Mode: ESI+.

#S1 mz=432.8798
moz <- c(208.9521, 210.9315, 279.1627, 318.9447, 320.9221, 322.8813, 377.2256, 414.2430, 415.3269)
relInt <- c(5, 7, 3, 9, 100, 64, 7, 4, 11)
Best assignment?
Likely inorganic or metal-containing ion. This scan alone may not settle the call. It comes off at 17.7 min.

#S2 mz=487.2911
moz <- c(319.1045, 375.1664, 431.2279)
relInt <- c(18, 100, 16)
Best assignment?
Losses from the precursor: C4H8 to 431.2279. Candidate ion formulas, none certain: C26H47O4S2+ 0.35; C26H39N4O5+ 0.24. It comes off at 17.8 min.

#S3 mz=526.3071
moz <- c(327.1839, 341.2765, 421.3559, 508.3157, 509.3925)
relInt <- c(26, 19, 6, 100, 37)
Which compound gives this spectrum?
Best ion formula, uncertain: C33H40N3O3+. This scan alone may not settle the call. Some main peaks are unassigned, so the spectrum may be mixed. It comes off at 20.4 min.

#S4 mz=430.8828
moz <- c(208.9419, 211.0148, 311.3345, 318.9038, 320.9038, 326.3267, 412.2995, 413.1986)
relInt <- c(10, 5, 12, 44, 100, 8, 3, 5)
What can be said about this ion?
Likely inorganic or metal-containing ion. This scan alone may not settle the call. It comes off at 20.7 min.

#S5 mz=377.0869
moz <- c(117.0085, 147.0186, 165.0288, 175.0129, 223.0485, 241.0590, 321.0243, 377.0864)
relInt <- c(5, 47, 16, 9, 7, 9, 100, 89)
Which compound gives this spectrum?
Losses from the precursor: C4H8 to 321.0243. It comes off at 21.1 min.

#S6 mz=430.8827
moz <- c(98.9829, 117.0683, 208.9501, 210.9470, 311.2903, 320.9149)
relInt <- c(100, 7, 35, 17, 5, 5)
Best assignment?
Likely inorganic or metal-containing ion. It comes off at 19.1 min.

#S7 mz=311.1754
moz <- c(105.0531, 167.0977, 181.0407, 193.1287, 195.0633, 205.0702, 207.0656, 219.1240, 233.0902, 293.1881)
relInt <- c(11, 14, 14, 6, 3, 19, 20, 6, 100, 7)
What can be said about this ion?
Best ion formula, uncertain: C19H23N2O2+. This scan alone may not settle the call. Some main peaks are unassigned, so the spectrum may be mixed. It comes off at 18.2 min.

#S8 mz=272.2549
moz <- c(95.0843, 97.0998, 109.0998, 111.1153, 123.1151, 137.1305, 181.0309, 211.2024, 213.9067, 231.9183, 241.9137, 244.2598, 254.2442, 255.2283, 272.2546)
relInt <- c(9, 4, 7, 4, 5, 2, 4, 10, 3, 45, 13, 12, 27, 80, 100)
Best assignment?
Losses from the precursor: NH3 to 255.2283, H2O to 254.2442, CO to 244.2598. It comes off at 18.0 min.

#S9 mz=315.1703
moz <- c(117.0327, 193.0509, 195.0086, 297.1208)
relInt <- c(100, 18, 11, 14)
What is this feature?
Candidate ion formulas, none certain: C18H23N2O3+ 0.33. It comes off at 17.4 min.

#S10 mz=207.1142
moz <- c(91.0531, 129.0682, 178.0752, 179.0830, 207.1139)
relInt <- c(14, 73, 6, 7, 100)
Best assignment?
Losses from the precursor: C6H6 to 129.0682. Candidate ion formulas, none certain: C14H16Na+ 0.13. It comes off at 17.6 min.

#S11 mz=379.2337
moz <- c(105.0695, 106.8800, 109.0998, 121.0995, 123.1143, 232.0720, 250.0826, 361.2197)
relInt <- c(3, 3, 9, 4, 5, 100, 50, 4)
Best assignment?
Candidate ion formulas, none certain: C19H31N4O4+ 0.19. It comes off at 20.8 min.

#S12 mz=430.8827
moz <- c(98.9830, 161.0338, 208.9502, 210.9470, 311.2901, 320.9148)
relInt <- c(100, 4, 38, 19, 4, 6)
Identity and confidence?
Likely inorganic or metal-containing ion. It comes off at 18.0 min.

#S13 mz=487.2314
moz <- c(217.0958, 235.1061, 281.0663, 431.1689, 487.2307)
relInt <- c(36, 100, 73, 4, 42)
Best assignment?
Candidate ion formulas, none certain: C26H32N4NaO4+ 0.10. It comes off at 21.5 min.

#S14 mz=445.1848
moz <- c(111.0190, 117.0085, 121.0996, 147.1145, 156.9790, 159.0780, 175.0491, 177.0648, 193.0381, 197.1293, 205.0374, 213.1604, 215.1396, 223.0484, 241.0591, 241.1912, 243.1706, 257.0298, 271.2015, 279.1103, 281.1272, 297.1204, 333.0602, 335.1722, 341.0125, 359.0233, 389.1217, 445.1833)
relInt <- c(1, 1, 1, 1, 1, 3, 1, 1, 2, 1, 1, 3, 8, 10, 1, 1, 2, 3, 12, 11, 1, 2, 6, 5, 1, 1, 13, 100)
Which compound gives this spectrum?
Losses from the precursor: C4H8 to 389.1217. Fragments with one fitting formula: 111.0190 C4H3N2O2+. It comes off at 18.4 min.

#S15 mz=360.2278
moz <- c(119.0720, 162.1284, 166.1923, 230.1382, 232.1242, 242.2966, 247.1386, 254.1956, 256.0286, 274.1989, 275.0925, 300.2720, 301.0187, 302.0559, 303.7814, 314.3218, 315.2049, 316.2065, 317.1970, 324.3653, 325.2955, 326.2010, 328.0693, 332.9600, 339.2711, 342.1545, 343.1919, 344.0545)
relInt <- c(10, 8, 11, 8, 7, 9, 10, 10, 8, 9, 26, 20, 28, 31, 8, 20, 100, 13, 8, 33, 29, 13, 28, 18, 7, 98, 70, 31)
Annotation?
Losses from the precursor: CH3NO to 315.2049. Fragments with one fitting formula: 162.1284 C11H16N+. It comes off at 17.6 min.

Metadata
Species: Homo sapiens
Instrument: LTQ Orbitrap Velos
Strain: Calu-3
Method: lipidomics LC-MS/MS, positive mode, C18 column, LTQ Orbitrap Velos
Time: 24 h
Material: cultured lung cells, lipid extract
Extract: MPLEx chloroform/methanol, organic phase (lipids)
Treatment: pandemic H1N1 influenza virus (Cal04)
Dataset: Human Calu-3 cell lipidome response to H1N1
